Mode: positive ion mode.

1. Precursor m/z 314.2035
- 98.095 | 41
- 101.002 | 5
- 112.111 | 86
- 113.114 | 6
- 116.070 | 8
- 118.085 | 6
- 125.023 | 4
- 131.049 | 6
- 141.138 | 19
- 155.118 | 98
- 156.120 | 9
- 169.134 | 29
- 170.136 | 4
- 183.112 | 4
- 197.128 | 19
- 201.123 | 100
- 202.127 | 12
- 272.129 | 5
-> Ion C15H28N3O4+, likely [M+H]+ of C15H27N3O4; structure open. Class: Carboxylic acids and derivatives. Retention time: 264 s.
Peaks: m/z 201.123 C9H17N2O3+ (C6H11NO lost) | m/z 197.128 C10H17N2O2+ (C5H11NO2 lost) | m/z 183.112 C9H15N2O2+ (C6H13NO2 lost) | m/z 169.134 C9H17N2O+ (C6H11NO3 lost) | m/z 155.118 C8H15N2O+ (C7H13NO3 lost) | m/z 141.138 C8H17N2+ (C7H11NO4 lost) | m/z 131.049 C9H7O+ (C6H21N3O3 lost) | m/z 118.085 C5H12NO2+ (C10H16N2O2 lost) | m/z 116.070 C5H10NO2+ (C10H18N2O2 lost) | m/z 112.111 C7H14N+ | m/z 98.095 C6H12N+

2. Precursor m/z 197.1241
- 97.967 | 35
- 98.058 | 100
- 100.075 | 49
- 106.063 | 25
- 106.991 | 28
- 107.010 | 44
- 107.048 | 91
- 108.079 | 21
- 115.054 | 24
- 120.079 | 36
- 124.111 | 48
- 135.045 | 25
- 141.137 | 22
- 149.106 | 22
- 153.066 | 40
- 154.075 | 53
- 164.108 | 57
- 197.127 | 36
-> Mass differences fit C3H9NO2 to 106.063. Small ions: 141.137 C8H17N2+. No formula scored well. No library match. Retention time: 266 s.

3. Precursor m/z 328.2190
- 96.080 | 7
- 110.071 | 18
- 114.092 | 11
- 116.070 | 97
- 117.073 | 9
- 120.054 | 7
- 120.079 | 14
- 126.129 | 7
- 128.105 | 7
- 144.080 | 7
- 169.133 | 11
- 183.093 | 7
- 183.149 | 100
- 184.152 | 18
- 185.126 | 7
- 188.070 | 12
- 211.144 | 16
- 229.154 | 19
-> Ion C16H30N3O4+, likely [M+H]+ of C16H29N3O4; structure open. Retention time: 267 s.
Peaks: m/z 229.154 C11H21N2O3+ (C5H9NO lost) | m/z 211.144 C11H19N2O2+ (C5H11NO2 lost) | m/z 185.126 C9H17N2O2+ (C7H13NO2 lost) | m/z 183.149 C10H19N2O+ (C6H11NO3 lost) | m/z 169.133 C9H17N2O+ (C7H13NO3 lost) | m/z 144.080 C10H10N+ (C6H20N2O4 lost) | m/z 128.105 C7H14NO+ | m/z 126.129 C8H16N+ | m/z 120.079 C8H10N+ | m/z 120.054 C6H6N3+ | m/z 116.070 C5H10NO2+ | m/z 114.092 C6H12NO+ | m/z 110.071 C5H8N3+ | m/z 96.080 C6H10N+

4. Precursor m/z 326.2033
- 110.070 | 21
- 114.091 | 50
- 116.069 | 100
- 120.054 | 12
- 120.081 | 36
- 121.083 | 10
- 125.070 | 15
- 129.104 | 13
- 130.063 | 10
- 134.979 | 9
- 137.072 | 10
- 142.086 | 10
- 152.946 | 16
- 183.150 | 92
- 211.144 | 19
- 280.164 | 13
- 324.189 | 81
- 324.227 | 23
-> Ion C16H28N3O4+, likely [M+H]+ of C16H27N3O4; structure open. Retention time: 271 s.
Peaks: m/z 280.164 C14H22N3O3+ (C2H6O lost) | m/z 211.144 C11H19N2O2+ (C5H9NO2 lost) | m/z 183.150 C10H19N2O+ (C6H9NO3 lost) | m/z 142.086 C7H12NO2+ (C9H16N2O2 lost) | m/z 130.063 C9H8N+ (C7H20N2O4 lost) | m/z 125.070 C6H9N2O+ | m/z 120.081 C8H10N+ | m/z 120.054 C6H6N3+ | m/z 116.069 C5H10NO2+ | m/z 114.091 C6H12NO+ | m/z 110.070 C5H8N3+

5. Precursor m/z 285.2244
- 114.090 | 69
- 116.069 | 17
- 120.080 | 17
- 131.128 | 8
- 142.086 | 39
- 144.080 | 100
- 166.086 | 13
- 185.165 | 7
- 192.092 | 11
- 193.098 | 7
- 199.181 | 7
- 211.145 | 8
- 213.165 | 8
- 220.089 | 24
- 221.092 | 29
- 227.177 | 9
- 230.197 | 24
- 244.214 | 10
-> Small ions: 131.128 C5H15N4+, 116.069 C5H10NO2+. No formula scored well. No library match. Retention time: 276 s.

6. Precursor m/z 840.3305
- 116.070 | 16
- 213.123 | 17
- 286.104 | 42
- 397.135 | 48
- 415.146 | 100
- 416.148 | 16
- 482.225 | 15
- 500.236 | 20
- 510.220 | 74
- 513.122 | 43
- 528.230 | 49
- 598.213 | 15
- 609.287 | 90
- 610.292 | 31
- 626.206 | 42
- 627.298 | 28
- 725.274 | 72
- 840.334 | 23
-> Small ions: 116.070 C5H10NO2+. No formula scored well. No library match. Retention time: 276 s.

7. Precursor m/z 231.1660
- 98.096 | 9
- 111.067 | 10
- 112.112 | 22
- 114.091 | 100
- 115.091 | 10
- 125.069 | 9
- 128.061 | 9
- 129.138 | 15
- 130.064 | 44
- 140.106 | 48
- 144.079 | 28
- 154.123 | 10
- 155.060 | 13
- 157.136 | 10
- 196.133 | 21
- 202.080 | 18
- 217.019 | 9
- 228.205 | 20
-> Small ions: 129.138 C7H17N2+, 112.112 C7H14N+, 98.096 C6H12N+. No formula scored well. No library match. Retention time: 278 s.

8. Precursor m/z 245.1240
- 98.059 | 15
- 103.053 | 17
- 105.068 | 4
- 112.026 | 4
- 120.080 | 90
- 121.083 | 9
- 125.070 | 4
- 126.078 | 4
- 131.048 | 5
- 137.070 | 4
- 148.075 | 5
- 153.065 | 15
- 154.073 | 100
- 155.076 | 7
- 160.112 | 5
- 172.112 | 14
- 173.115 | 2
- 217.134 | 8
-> [M+H]+ of C14H16N2O2; probably cyclo(L-Phe-D-Pro), O=C1NC(Cc2ccccc2)C(=O)N2CCCC12 or a near isomer. Class: Carboxylic acids and derivatives. Retention time: 280 s.
Possible structures for C14H16N2O2 [M+H]+ (probability): cyclo(L-Phe-D-Pro), O=C1NC(Cc2ccccc2)C(=O)N2CCCC12, p=0.84 | none of these, p=0.16
Peaks: m/z 217.134 C13H17N2O+ (CO lost) | m/z 172.112 C12H14N+ (C2H3NO2 lost) | m/z 160.112 C11H14N+ (C3H3NO2 lost) | m/z 153.065 C7H9N2O2+ (C7H8 lost) | m/z 148.075 C9H10NO+ (C5H7NO lost) | m/z 131.048 C9H7O+ (C5H10N2O lost) | m/z 125.070 C6H9N2O+ (C8H8O lost) | m/z 120.080 C8H10N+ (C6H7NO2 lost) | m/z 103.053 C8H7+ (C6H10N2O2 lost) | m/z 98.059 C5H8NO+ (C9H9NO lost)

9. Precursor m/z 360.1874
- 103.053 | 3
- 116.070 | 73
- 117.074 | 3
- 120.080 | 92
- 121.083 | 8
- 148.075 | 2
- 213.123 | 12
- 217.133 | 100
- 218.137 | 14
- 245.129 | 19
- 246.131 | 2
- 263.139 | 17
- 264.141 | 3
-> Tentatively Pro-Phe-Pro, O=C(NC(Cc1ccccc1)C(=O)N1CCCC1C(=O)O)C1CCCN1 or a related isomer (C19H25N3O4, [M+H]+). Class: Polypeptides. Retention time: 281 s.
Possible structures for C19H25N3O4 [M+H]+ (probability): Pro-Phe-Pro, O=C(NC(Cc1ccccc1)C(=O)N1CCCC1C(=O)O)C1CCCN1, p=0.48 | Phe-Pro-Pro, NC(Cc1ccccc1)C(=O)N1CCCC1C(=O)N1CCCC1C(=O)O, p=0.08 | none of these, p=0.44
Peaks: m/z 263.139 C14H19N2O3+ (C5H7NO lost) | m/z 245.129 C14H17N2O2+ (C5H9NO2 lost) | m/z 217.133 C13H17N2O+ (C6H9NO3 lost) | m/z 213.123 C10H17N2O3+ (C9H9NO lost) | m/z 120.080 C8H10N+ | m/z 116.070 C5H10NO2+

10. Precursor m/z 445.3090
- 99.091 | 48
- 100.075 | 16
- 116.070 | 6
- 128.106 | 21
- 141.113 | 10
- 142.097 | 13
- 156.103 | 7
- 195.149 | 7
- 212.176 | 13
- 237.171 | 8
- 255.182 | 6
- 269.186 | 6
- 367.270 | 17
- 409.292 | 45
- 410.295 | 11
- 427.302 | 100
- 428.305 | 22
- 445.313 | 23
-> Ion formula probably C20H41N6O5+. This ion alone may not settle the call. Retention time: 282 s.
Peaks: m/z 445.313 C20H41N6O5+ (precursor) | m/z 427.302 C20H39N6O4+ (H2O lost) | m/z 409.292 C20H37N6O3+ (2 H2O lost) | m/z 367.270 C19H35N4O3+ (CH6N2O2 lost) | m/z 212.176 C11H22N3O+ | m/z 195.149 C11H19N2O+ | m/z 142.097 C6H12N3O+ | m/z 141.113 C6H13N4+ | m/z 128.106 C7H14NO+ | m/z 116.070 C5H10NO2+ | m/z 100.075 C5H10NO+ | m/z 99.091 C5H11N2+

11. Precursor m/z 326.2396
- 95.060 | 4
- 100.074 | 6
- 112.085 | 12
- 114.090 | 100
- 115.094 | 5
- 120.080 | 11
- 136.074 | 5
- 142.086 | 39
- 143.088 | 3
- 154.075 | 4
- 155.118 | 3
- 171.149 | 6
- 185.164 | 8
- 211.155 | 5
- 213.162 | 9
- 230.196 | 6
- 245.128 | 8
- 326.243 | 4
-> Tentative formulas, best first: C17H32N3O3+, score 0.10. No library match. Retention time: 285 s.

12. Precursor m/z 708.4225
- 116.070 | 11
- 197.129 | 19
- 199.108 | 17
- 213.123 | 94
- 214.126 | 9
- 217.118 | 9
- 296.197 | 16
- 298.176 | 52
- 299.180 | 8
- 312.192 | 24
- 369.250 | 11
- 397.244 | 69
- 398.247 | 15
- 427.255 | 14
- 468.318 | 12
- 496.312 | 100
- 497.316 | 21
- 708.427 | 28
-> [M+H]+ of C34H57N7O9; probably CC(C)C(NC(=O)C(NC(=O)C1CCCN1C(=O)C(N)C(C)O)C(C)C)C(=O)NC(C(=O)N1CCCC1C(=O)N1CCCC1C(=O)O)C(C)C or a near isomer. Class: Polypeptides. Retention time: 286 s.
Possible structures for C34H57N7O9 [M+H]+ (probability): CC(C)C(NC(=O)C(NC(=O)C1CCCN1C(=O)C(N)C(C)O)C(C)C)C(=O)NC(C(=O)N1CCCC1C(=O)N1CCCC1C(=O)O)C(C)C, p=0.78 | none of these, p=0.22
Peaks: m/z 708.427 C34H58N7O9+ (precursor) | m/z 213.123 C10H17N2O3+ | m/z 199.108 C9H15N2O3+ | m/z 197.129 C10H17N2O2+ | m/z 116.070 C5H10NO2+

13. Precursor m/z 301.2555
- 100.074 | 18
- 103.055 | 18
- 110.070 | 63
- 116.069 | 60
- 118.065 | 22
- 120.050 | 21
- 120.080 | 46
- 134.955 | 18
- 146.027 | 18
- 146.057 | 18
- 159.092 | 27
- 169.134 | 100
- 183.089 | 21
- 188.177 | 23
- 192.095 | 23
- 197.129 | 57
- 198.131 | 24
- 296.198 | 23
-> Small ions: 116.069 C5H10NO2+. No formula scored well. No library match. Retention time: 287 s.

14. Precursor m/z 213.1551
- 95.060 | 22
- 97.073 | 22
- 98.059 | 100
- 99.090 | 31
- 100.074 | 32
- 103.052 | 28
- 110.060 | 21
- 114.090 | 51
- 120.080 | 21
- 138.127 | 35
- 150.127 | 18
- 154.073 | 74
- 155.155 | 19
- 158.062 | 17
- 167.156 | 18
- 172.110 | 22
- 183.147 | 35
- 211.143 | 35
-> No formula scored well. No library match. Retention time: 287 s.

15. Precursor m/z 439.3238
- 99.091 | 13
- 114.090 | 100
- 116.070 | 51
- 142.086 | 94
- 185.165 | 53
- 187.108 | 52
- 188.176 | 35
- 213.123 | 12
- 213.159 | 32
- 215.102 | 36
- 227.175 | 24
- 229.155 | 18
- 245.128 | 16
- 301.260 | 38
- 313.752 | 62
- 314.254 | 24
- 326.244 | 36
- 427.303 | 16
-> Small ions: 116.070 C5H10NO2+, 99.091 C5H11N2+. No formula scored well. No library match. Retention time: 288 s.

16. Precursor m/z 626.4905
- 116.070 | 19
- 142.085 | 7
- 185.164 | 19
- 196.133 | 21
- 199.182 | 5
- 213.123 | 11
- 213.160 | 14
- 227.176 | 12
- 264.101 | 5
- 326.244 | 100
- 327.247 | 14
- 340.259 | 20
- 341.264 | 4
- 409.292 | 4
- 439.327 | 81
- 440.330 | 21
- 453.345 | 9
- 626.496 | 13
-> Ion C32H64N7O5+, likely [M+H]+ of C32H63N7O5; structure open. Retention time: 289 s.
Peaks: m/z 626.496 C32H64N7O5+ (precursor) | m/z 439.327 C23H43N4O4+ (C9H21N3O lost) | m/z 213.160 C11H21N2O2+ | m/z 213.123 C10H17N2O3+ | m/z 196.133 C11H18NO2+ | m/z 185.164 C10H21N2O+ | m/z 142.085 C7H12NO2+ | m/z 116.070 C5H10NO2+

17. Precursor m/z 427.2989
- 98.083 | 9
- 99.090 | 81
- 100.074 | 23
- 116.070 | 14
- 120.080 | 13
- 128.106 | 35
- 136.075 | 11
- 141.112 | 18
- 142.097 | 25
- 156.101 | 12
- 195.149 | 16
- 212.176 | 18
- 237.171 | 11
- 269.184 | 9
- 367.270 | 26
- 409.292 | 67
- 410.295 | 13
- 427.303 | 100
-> [M+H]+ of C20H38N6O4; probably leupeptin, CC(=O)NC(CC(C)C)C(=O)NC(CC(C)C)C(=O)NC(C=O)CCCNC(=N)N or a near isomer. Class: Carboxylic acids and derivatives. Retention time: 292 s.
Possible structures for C20H38N6O4 [M+H]+ (probability): leupeptin, CC(=O)NC(CC(C)C)C(=O)NC(CC(C)C)C(=O)NC(C=O)CCCNC(=N)N, p=0.24 | Acetyl-leucyl-isoleucyl-argininal, CCC(C)C(NC(=O)C(CC(C)C)NC(C)=O)C(=O)NC(C=O)CCCNC(=N)N, p=0.03 | none of these, p=0.73
Peaks: m/z 427.303 C20H39N6O4+ (precursor) | m/z 409.292 C20H37N6O3+ (H2O lost) | m/z 367.270 C19H35N4O3+ (CH4N2O lost) | m/z 269.184 C14H25N2O3+ (C6H14N4O lost) | m/z 237.171 C12H21N4O+ (C8H18N2O3 lost) | m/z 195.149 C11H19N2O+ | m/z 156.101 C8H14NO2+ | m/z 142.097 C6H12N3O+ | m/z 141.112 C6H13N4+ | m/z 136.075 C8H10NO+ | m/z 128.106 C7H14NO+ | m/z 120.080 C8H10N+ | m/z 116.070 C5H10NO2+ | m/z 100.074 C5H10NO+ | m/z 99.090 C5H11N2+

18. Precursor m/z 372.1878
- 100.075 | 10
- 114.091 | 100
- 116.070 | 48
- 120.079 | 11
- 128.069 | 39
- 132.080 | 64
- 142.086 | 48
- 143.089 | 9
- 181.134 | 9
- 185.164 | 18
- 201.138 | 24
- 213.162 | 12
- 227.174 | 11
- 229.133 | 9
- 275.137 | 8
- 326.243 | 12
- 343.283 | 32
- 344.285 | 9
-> Ion C20H26N3O4+, likely [M+H]+ of C20H25N3O4; structure open. Class: Carboxylic acids and derivatives. This scan alone may not settle the call. Retention time: 294 s.
Peaks: m/z 275.137 C15H19N2O3+ (C5H7NO lost) | m/z 229.133 C14H17N2O+ (C6H9NO3 lost) | m/z 213.162 C16H21+ (C4H5N3O4 lost) | m/z 201.138 C13H17N2+ (C7H9NO4 lost) | m/z 185.164 C10H21N2O+ (C10H5NO3 lost) | m/z 181.134 C10H17N2O+ (C10H9NO3 lost) | m/z 142.086 C7H12NO2+ | m/z 132.080 C9H10N+ | m/z 128.069 C6H10NO2+ | m/z 120.079 C8H10N+ | m/z 116.070 C5H10NO2+ | m/z 114.091 C6H12NO+ | m/z 100.075 C5H10NO+

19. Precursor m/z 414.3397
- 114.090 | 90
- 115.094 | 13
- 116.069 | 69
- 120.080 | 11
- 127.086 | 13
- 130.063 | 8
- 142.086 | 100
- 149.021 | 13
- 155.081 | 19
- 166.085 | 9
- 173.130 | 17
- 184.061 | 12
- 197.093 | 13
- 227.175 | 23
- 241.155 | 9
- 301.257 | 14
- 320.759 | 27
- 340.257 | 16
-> Small ions: 116.069 C5H10NO2+. No formula scored well. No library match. Retention time: 300 s.

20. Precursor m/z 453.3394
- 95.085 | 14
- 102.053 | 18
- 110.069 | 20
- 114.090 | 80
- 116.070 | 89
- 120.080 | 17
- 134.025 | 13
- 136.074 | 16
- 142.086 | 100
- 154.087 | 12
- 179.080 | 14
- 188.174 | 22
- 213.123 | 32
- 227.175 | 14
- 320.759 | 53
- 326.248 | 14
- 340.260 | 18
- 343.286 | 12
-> Small ions: 116.070 C5H10NO2+, 102.053 C4H8NO2+. No formula scored well. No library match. Retention time: 303 s.

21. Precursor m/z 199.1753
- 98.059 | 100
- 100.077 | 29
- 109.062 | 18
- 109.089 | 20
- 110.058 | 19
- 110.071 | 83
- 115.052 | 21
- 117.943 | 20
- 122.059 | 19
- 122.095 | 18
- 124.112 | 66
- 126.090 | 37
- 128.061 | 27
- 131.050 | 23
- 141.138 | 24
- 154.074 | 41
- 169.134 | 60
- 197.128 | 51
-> No formula scored well. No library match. Retention time: 306 s.

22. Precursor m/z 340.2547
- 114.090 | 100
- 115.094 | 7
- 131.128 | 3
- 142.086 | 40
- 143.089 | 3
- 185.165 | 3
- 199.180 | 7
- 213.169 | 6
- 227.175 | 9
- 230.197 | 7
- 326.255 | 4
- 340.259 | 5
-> Tentative formulas, best first: C18H34N3O3+, score 0.09. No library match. Retention time: 307 s.

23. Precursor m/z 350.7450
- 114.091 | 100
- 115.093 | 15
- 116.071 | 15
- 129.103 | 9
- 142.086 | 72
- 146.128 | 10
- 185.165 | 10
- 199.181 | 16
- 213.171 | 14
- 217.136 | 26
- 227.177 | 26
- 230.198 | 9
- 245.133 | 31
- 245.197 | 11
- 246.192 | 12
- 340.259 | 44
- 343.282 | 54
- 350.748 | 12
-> Small ions: 146.128 C6H16N3O+, 116.071 C5H10NO2+. No formula scored well. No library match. Retention time: 308 s.

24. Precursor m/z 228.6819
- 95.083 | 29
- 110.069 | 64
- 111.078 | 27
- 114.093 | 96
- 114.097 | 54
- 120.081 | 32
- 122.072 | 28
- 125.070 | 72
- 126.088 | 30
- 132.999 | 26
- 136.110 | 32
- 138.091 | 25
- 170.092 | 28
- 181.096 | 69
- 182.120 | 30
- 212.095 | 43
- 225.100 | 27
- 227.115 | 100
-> No formula scored well. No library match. Retention time: 310 s.

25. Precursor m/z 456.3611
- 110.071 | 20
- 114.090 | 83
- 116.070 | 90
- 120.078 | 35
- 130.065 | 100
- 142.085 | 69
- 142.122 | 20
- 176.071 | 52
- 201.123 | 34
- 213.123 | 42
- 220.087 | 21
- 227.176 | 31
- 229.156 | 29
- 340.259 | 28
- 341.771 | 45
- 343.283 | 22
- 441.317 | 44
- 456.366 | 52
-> Small ions: 116.070 C5H10NO2+. No formula scored well. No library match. Retention time: 313 s.

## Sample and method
Species: Photorhabdus or Xenorhabdus
Mass spectrometer: impact
Preparation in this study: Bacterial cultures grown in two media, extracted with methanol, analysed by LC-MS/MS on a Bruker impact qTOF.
Extract: methanol
Material: bacterial culture extract
Method: Bruker impact qTOF LC-MS/MS
Data set: PhotoXeno Thai screen
Repository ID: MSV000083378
